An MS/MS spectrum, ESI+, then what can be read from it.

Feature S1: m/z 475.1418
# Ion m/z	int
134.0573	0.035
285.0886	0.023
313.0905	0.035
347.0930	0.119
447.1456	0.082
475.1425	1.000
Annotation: Likely formula C18H28O13 ([M+Na]+, ion C18H28NaO13+). This scan alone may not settle the call. It comes off at 0.6 min.
Structure candidates for C18H28O13 [M+Na]+, most likely first: CC1=C(OC2OC(CO)C(OC3OC(CO)C(O)C(O)C3O)C(O)C2O)C(=O)C(C)O1, p=19% | CC1=C(OC2OC(COC3OC(CO)C(O)C(O)C3O)C(O)C(O)C2O)C(=O)C(C)O1 (in silico), p=11% | other, p=70%
Peaks: 313.0905 C14H17O8+ loss of C4H11NaO5 | 347.0930 C12H20NaO10+ loss of C6H8O3 | 447.1456 C17H28NaO12+ loss of CO | 475.1425 C18H28NaO13+ precursor

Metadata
Source given for the study: food metagenome
Mass spectrometer: maXis
Sample: extract: ethanol-water; material: beverage; method: C18 reverse phase, positive ESI, maXis Impact HD
Study: GFOP - Food - Plate1-26;28
